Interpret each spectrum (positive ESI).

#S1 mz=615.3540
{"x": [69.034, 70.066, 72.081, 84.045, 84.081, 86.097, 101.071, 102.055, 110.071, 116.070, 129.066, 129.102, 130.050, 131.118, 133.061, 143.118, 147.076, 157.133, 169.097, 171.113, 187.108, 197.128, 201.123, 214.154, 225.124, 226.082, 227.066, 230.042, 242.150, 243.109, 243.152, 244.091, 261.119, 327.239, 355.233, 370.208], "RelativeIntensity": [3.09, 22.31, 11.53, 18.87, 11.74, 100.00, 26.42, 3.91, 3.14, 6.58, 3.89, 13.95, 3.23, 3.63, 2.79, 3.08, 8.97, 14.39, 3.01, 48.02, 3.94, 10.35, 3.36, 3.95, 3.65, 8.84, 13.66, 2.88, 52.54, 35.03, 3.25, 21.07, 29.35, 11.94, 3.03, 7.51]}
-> Low-mass fragments fit 147.076 C5H11N2O3+, 116.070 C5H10NO2+, 101.071 C4H9N2O+, 86.097 C5H12N+, 84.081 C5H10N+, 84.045 C4H6NO+, 72.081 C4H10N+, 70.066 C4H8N+. Commonly read as 86.097 (leucine or isoleucine immonium), 84.045 (glutamate or glutamine fragment), 70.066 (proline immonium), though other structures fit. Eluted at 1.7 min.

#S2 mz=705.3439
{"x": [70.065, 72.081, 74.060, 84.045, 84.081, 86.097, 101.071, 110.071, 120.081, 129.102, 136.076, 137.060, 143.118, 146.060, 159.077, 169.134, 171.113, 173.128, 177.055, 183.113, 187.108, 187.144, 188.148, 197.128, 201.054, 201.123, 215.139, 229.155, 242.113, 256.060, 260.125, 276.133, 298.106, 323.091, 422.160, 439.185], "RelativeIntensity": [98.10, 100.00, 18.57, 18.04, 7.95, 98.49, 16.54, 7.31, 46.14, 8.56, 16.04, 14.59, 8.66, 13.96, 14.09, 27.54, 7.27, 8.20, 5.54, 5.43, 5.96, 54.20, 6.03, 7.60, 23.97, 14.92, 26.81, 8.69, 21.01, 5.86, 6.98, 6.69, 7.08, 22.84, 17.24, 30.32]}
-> Low-mass fragments fit 143.118 C7H15N2O+, 120.081 C8H10N+, 101.071 C4H9N2O+, 86.097 C5H12N+, 84.081 C5H10N+, 84.045 C4H6NO+, 74.060 C3H8NO+, 72.081 C4H10N+, 70.065 C4H8N+. Commonly read as 120.081 (phenylalanine immonium), 86.097 (leucine or isoleucine immonium), 84.045 (glutamate or glutamine fragment), though other structures fit. Eluted at 2.6 min.

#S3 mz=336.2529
{"x": [58.066, 69.070, 70.065, 72.081, 73.029, 80.055, 81.070, 84.081, 85.065, 86.097, 89.060, 91.054, 93.070, 95.085, 102.067, 107.085, 109.065, 109.101, 111.080, 116.070, 119.086, 120.080, 121.101, 123.117, 126.092, 133.086, 133.101, 135.117, 143.118, 146.060, 164.070, 166.086, 177.113, 228.196, 244.190, 336.253], "RelativeIntensity": [11.86, 3.80, 12.87, 9.28, 4.60, 3.98, 5.57, 5.36, 2.40, 24.05, 30.22, 42.72, 4.33, 4.39, 3.94, 2.36, 2.35, 4.42, 4.18, 5.48, 2.37, 13.24, 6.65, 4.66, 4.20, 15.01, 5.31, 5.32, 8.97, 4.28, 3.80, 5.06, 3.56, 5.17, 18.46, 100.00], "assignment": ["C3H8N+", "C5H9+", "C4H8N+", "C4H10N+", "C3H5O2+", "", "C6H9+", "C5H10N+", "C5H9O+", "C5H12N+", "", "C7H7+", "C7H9+", "C7H11+", "", "C8H11+", "C7H9O+", "C8H13+", "C7H11O+", "C5H10NO2+", "C9H11+", "C8H10N+", "C9H13+", "C9H15+", "C7H12NO+", "", "C10H13+", "C10H15+", "", "C9H8NO+", "C9H10NO2+", "C9H12NO2+", "", "C13H26NO2+", "C13H26NO3+ (loss of C7H8)", "precursor"]}
-> Tentative composition C20H34NO3+. Confidence 0.70. Eluted at 2.6 min.

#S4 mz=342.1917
{"x": [69.070, 70.065, 72.081, 84.044, 84.081, 86.097, 87.055, 90.055, 105.033, 110.071, 114.091, 116.071, 120.081, 129.102, 130.086, 141.102, 155.118, 156.077, 162.055, 163.075, 173.091, 183.113, 200.140, 228.135, 229.154, 232.977, 246.957, 250.987, 255.993, 268.997, 278.982, 296.991, 301.997, 306.132, 320.008, 324.145], "RelativeIntensity": [4.93, 68.21, 23.07, 6.96, 25.32, 100.00, 6.20, 8.58, 10.96, 24.40, 5.81, 40.75, 9.79, 9.80, 6.27, 6.51, 11.68, 6.70, 6.51, 20.97, 5.24, 14.14, 75.29, 16.86, 20.92, 19.74, 7.48, 33.79, 6.74, 6.04, 12.15, 6.43, 15.05, 12.43, 34.33, 11.08], "assignment": ["C5H9+", "C4H8N+", "C4H10N+", "C4H6NO+", "C5H10N+", "C5H12N+", "", "C3H8NO2+", "C7H5O+", "", "C6H12NO+", "C5H10NO2+", "C8H10N+", "", "C6H12NO2+", "", "", "", "C9H8NO2+", "C10H11O2+", "", "", "", "", "", "", "", "", "", "", "", "", "", "", "", ""]}
-> Tentative composition C17H28NO6+. This spectrum alone may not be enough to confirm it. Confidence 0.62. Eluted at 1.6 min.

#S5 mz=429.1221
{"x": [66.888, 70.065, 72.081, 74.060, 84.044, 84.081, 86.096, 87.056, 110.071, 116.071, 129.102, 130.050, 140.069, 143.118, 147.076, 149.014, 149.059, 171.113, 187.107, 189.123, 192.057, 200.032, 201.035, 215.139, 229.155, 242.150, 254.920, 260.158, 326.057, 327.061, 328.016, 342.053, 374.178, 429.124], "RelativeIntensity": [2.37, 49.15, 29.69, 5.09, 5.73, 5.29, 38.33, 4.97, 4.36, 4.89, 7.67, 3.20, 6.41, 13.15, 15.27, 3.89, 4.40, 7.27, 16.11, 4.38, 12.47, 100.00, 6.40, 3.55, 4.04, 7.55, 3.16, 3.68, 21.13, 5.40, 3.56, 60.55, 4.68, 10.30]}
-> Low-mass fragments fit 86.096 C5H12N+, 84.081 C5H10N+, 84.044 C4H6NO+, 74.060 C3H8NO+, 72.081 C4H10N+, 70.065 C4H8N+. Commonly read as 86.096 (leucine or isoleucine immonium), 70.065 (proline immonium), though other structures fit. Eluted at 1.3 min.

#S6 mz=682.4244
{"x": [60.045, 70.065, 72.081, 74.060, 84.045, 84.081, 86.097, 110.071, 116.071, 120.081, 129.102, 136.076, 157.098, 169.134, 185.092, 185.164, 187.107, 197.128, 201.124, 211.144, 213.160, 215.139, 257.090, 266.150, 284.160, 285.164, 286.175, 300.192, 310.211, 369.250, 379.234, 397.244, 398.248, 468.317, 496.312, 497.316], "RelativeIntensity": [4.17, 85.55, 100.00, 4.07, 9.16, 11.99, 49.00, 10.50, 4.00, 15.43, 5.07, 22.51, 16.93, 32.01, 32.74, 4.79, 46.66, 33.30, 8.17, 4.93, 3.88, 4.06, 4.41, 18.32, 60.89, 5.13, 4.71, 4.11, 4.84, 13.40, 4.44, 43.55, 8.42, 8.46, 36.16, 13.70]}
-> Low-mass fragments fit 120.081 C8H10N+, 86.097 C5H12N+, 84.081 C5H10N+, 84.045 C4H6NO+, 72.081 C4H10N+, 70.065 C4H8N+. Commonly read as 120.081 (phenylalanine immonium), 86.097 (leucine or isoleucine immonium), 70.065 (proline immonium), though other structures fit. Eluted at 2.4 min.

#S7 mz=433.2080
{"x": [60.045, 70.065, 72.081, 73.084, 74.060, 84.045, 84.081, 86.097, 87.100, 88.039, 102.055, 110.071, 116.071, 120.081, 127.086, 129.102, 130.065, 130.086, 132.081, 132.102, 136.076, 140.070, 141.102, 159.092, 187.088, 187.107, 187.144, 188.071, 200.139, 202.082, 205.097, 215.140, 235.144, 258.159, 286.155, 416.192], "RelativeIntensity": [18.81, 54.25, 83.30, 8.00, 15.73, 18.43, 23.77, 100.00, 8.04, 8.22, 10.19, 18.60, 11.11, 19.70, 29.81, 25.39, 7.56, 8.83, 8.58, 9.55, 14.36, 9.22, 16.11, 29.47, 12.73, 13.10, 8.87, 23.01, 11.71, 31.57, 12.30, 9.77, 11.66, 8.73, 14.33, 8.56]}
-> Candidate ion formulas, none certain: C21H29N4O6+ (score 0.14, explains 100%). Low-mass fragments fit 132.081 C9H10N+, 130.065 C9H8N+, 120.081 C8H10N+, 116.071 C5H10NO2+, 102.055 C4H8NO2+, 88.039 C3H6NO2+, 86.097 C5H12N+, 84.081 C5H10N+, 84.045 C4H6NO+, 74.060 C3H8NO+, 72.081 C4H10N+, 70.065 C4H8N+, 60.045 C2H6NO+. Commonly read as 120.081 (phenylalanine immonium), 86.097 (leucine or isoleucine immonium), 84.081 (lysine or pipecolate immonium), though other structures fit. Eluted at 1.8 min.

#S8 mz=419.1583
{"x": [70.065, 71.086, 72.081, 81.070, 84.044, 84.081, 86.097, 93.070, 95.085, 105.070, 107.049, 107.086, 109.065, 109.101, 110.071, 111.080, 116.071, 119.049, 120.081, 121.065, 121.101, 125.060, 130.065, 133.101, 136.076, 156.077, 167.070, 168.074, 205.087, 259.164, 303.228, 321.243, 347.204, 348.207, 383.328, 419.157], "RelativeIntensity": [11.55, 2.07, 9.06, 3.80, 1.44, 4.01, 19.09, 3.87, 1.97, 1.31, 1.64, 2.21, 1.50, 3.69, 1.47, 1.52, 1.66, 1.22, 6.62, 1.15, 2.21, 1.22, 1.56, 1.66, 1.81, 1.19, 4.07, 1.49, 1.56, 1.50, 1.31, 1.17, 29.59, 4.53, 1.42, 100.00], "assignment": ["C4H8N+", "C5H11+", "C4H10N+", "C6H9+", "C4H6NO+", "C5H10N+", "C5H12N+", "C7H9+", "C7H11+", "C8H9+", "C7H7O+", "C8H11+", "C7H9O+", "C8H13+", "", "C7H11O+", "C5H10NO2+", "C8H7O+", "C8H10N+", "", "C9H13+", "C7H9O2+", "C9H8N+", "C10H13+", "C8H10NO+", "", "C9H11O3+", "", "", "", "", "", "", "", "", "precursor"]}
-> Tentative composition C24H23N2O5+. This ion alone may not settle the call. Confidence 0.67. Eluted at 2.9 min.

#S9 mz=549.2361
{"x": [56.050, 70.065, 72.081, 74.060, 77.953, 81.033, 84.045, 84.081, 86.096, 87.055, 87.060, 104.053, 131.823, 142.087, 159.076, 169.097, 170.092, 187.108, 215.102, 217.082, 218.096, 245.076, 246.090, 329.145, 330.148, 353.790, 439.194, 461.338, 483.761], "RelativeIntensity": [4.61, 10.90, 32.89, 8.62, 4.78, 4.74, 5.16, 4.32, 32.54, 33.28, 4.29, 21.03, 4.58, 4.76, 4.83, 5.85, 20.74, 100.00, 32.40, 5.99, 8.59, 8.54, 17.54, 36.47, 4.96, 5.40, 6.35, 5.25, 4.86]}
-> Low-mass fragments fit 87.055 C3H7N2O+, 86.096 C5H12N+, 84.045 C4H6NO+, 74.060 C3H8NO+, 72.081 C4H10N+, 70.065 C4H8N+. Commonly read as 86.096 (leucine or isoleucine immonium), though other structures fit. Eluted at 1.4 min.

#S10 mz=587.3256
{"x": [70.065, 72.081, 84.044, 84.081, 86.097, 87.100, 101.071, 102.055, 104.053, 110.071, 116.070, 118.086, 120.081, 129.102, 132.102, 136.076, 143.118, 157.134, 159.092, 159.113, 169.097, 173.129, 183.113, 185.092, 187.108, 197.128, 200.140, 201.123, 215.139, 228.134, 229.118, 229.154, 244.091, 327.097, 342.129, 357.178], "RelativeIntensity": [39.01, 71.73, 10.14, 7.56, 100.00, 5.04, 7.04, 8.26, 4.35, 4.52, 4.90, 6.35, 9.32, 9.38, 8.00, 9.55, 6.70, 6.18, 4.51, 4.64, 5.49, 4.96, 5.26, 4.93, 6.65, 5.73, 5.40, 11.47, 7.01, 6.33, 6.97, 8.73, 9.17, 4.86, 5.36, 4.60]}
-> Low-mass fragments fit 120.081 C8H10N+, 118.086 C5H12NO2+, 102.055 C4H8NO2+, 101.071 C4H9N2O+, 86.097 C5H12N+, 84.081 C5H10N+, 84.044 C4H6NO+, 72.081 C4H10N+, 70.065 C4H8N+. Commonly read as 86.097 (leucine or isoleucine immonium), 70.065 (proline immonium), though other structures fit. Eluted at 2.6 min.

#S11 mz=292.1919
{"x": [67.055, 69.070, 71.049, 79.055, 81.070, 83.086, 86.097, 91.054, 93.070, 95.049, 95.086, 97.065, 99.044, 105.070, 107.086, 109.065, 109.101, 111.080, 117.055, 119.086, 120.081, 121.101, 123.081, 133.101, 135.116, 137.132, 139.075, 145.101, 146.118, 161.132, 179.143, 221.153, 257.157, 258.161, 275.167, 275.200], "RelativeIntensity": [10.21, 12.35, 9.50, 6.62, 21.44, 8.38, 20.90, 5.90, 11.81, 6.13, 23.34, 5.28, 18.18, 9.44, 10.61, 5.73, 7.41, 9.67, 9.48, 13.07, 100.00, 6.52, 11.08, 10.09, 7.69, 7.82, 14.12, 6.00, 29.05, 20.76, 14.81, 10.07, 28.56, 6.05, 16.98, 9.86], "assignment": ["C5H7+", "C5H9+", "C4H7O+", "C6H7+", "C6H9+", "C6H11+", "C5H12N+", "C7H7+", "C7H9+", "C6H7O+", "C7H11+", "C6H9O+", "C5H7O2+", "C8H9+", "C8H11+", "C7H9O+", "C8H13+", "C7H11O+", "C5H9O3+", "C9H11+", "C8H10N+", "C9H13+", "C8H11O+", "C10H13+", "C10H15+", "C10H17+", "C8H11O2+", "C11H13+", "C7H16NO2+", "C12H17+", "C12H19O+", "C14H21O2+ (loss of C3H5NO)", "", "", "", ""]}
-> Tentative composition C17H26NO3+. A better scan would help confirm this. Confidence 0.62. Eluted at 2.8 min.

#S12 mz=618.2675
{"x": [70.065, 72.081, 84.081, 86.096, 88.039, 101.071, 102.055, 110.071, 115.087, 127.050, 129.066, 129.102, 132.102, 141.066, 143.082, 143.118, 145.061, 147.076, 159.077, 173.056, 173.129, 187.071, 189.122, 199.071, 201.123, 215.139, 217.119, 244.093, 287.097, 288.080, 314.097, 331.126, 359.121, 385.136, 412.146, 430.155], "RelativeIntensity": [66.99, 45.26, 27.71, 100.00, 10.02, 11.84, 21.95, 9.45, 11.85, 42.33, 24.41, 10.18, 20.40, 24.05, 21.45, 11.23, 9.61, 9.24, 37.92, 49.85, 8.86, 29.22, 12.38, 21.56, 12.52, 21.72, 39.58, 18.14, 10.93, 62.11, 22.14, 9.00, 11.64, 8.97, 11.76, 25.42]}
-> Low-mass fragments fit 147.076 C5H11N2O3+, 145.061 C5H9N2O3+, 129.066 C5H9N2O2+, 127.050 C5H7N2O2+, 115.087 C5H11N2O+, 102.055 C4H8NO2+, 101.071 C4H9N2O+, 88.039 C3H6NO2+, 86.096 C5H12N+, 84.081 C5H10N+, 72.081 C4H10N+, 70.065 C4H8N+. Commonly read as 86.096 (leucine or isoleucine immonium), 84.081 (lysine or pipecolate immonium), 70.065 (proline immonium), though other structures fit. Eluted at 1.7 min.

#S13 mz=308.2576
{"x": [58.066, 59.050, 69.070, 70.065, 72.081, 81.070, 84.044, 84.081, 86.097, 91.054, 93.070, 95.049, 95.086, 99.080, 103.075, 107.049, 107.085, 109.065, 120.081, 124.076, 131.070, 145.101, 147.044, 162.055, 163.058, 164.071, 166.086, 177.055, 190.050, 194.079, 216.196, 233.165, 255.159, 261.160, 291.195, 308.258], "RelativeIntensity": [13.22, 53.37, 3.42, 24.88, 4.32, 7.47, 6.80, 4.68, 23.14, 44.02, 6.02, 3.49, 4.08, 5.55, 8.51, 3.34, 4.88, 4.55, 10.82, 7.30, 38.67, 4.64, 8.72, 24.43, 3.74, 17.94, 4.84, 13.98, 6.98, 18.30, 19.32, 8.44, 3.64, 7.40, 4.81, 100.00], "assignment": ["C3H8N+", "C3H7O+", "C5H9+", "C4H8N+", "C4H10N+", "C6H9+", "C4H6NO+", "C5H10N+", "C5H12N+", "C7H7+", "C7H9+", "C6H7O+", "C7H11+", "C6H11O+", "C5H11O2+", "C7H7O+", "C8H11+", "C7H9O+", "C8H10N+", "C7H10NO+", "", "C11H13+", "", "", "", "", "C9H12NO2+", "", "", "", "C12H26NO2+ (loss of C7H8)", "", "", "", "", "precursor"]}
-> Tentative composition C19H34NO2+. Confidence 0.89. Eluted at 2.6 min.
Possible structures for C19H34NO2 [M]+ (probability): C[N+](C)(CCCCCCCCC(O)CO)Cc1ccccc1 (in silico): 20%; something else: 80%

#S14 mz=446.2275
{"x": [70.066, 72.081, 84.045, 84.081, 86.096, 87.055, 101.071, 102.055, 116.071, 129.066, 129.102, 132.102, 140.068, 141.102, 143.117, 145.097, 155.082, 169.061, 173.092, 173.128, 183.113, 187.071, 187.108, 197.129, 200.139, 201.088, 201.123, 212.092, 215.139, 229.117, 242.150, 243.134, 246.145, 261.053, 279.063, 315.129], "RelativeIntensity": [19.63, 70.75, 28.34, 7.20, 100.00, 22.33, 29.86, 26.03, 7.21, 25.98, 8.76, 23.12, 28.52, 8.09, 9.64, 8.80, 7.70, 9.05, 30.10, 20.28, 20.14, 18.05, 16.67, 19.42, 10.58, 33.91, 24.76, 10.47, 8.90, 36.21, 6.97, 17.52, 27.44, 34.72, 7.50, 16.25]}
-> Candidate ion formulas, none certain: C23H32N3O6+ (score 0.21, explains 90%). Low-mass fragments fit 169.061 C7H9N2O3+, 129.066 C5H9N2O2+, 116.071 C5H10NO2+, 102.055 C4H8NO2+, 101.071 C4H9N2O+, 87.055 C3H7N2O+, 86.096 C5H12N+, 84.081 C5H10N+, 84.045 C4H6NO+, 72.081 C4H10N+, 70.066 C4H8N+. Commonly read as 86.096 (leucine or isoleucine immonium), 84.045 (glutamate or glutamine fragment), 70.066 (proline immonium), though other structures fit. Eluted at 1.0 min.

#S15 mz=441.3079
{"x": [70.065, 72.081, 84.081, 86.097, 87.100, 98.060, 110.071, 115.087, 116.071, 120.044, 120.081, 129.102, 132.102, 136.076, 164.107, 166.086, 169.134, 177.055, 183.149, 185.165, 197.128, 201.055, 201.123, 211.144, 213.160, 229.155, 230.138, 230.158, 233.092, 244.097, 249.160, 277.155, 324.094, 357.181, 405.202, 423.159], "RelativeIntensity": [76.51, 29.05, 9.50, 100.00, 5.40, 10.10, 9.20, 5.39, 13.54, 47.63, 40.36, 7.95, 5.08, 39.55, 9.66, 13.34, 13.87, 19.20, 12.02, 13.27, 9.91, 6.16, 6.36, 10.92, 11.99, 43.21, 7.28, 6.16, 11.44, 5.11, 24.45, 6.83, 4.81, 17.60, 6.54, 9.11], "assignment": ["C4H8N+", "C4H10N+", "C5H10N+", "C5H12N+", "", "C5H8NO+", "C5H8N3+", "C5H11N2O+", "C5H10NO2+", "C7H6NO+", "C8H10N+", "C6H13N2O+", "C6H14NO2+", "C8H10NO+", "C10H14NO+", "C9H12NO2+", "C9H17N2O+", "C10H9O3+", "C10H19N2O+", "C10H21N2O+", "C10H17N2O2+", "C12H9O3+", "C9H17N2O3+", "C11H19N2O2+", "C11H21N2O2+", "C11H21N2O3+", "C11H20NO4+", "", "C12H13N2O3+", "", "C14H21N2O2+", "", "", "", "", ""]}
-> Ion C22H41N4O5+, likely [M+H]+ of C22H40N4O5; structure open. A better scan would help confirm this. Confidence 0.90. Eluted at 2.6 min.

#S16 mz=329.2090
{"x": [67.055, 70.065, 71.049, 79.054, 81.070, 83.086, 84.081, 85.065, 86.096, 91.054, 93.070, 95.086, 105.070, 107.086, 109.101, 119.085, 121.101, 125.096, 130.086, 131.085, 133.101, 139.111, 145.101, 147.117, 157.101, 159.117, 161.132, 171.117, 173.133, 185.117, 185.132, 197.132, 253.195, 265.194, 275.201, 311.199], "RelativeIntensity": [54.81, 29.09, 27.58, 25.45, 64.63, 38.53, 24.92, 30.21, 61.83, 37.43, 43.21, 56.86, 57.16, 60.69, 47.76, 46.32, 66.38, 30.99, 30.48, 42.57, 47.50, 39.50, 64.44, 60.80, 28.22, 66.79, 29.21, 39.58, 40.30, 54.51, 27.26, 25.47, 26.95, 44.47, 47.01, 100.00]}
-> Precursor loses H2O to 311.199, CH2O2 + H2O to 265.194. Low-mass fragments fit 173.133 C13H17+, 171.117 C13H15+, 161.132 C12H17+, 159.117 C12H15+, 157.101 C12H13+, 147.117 C11H15+, 145.101 C11H13+, 133.101 C10H13+, 131.085 C10H11+, 121.101 C9H13+, 119.085 C9H11+, 109.101 C8H13+, 107.086 C8H11+, 105.070 C8H9+, 95.086 C7H11+, 93.070 C7H9+, 91.054 C7H7+, 86.096 C5H12N+, 84.081 C5H10N+, 83.086 C6H11+, 81.070 C6H9+, 79.054 C6H7+, 70.065 C4H8N+, 67.055 C5H7+. Commonly read as 91.054 (benzyl or tropylium), 86.096 (leucine or isoleucine immonium), 84.081 (lysine or pipecolate immonium), though other structures fit. Eluted at 2.9 min.

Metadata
Species: Mus musculus
Acquired on: Q Exactive
Study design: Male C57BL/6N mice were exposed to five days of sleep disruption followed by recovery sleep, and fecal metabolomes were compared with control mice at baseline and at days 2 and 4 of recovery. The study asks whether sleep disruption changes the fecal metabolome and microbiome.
Method: C18 UHPLC, Q Exactive, positive mode
Material: feces
Strain: C57BL/6N
Study: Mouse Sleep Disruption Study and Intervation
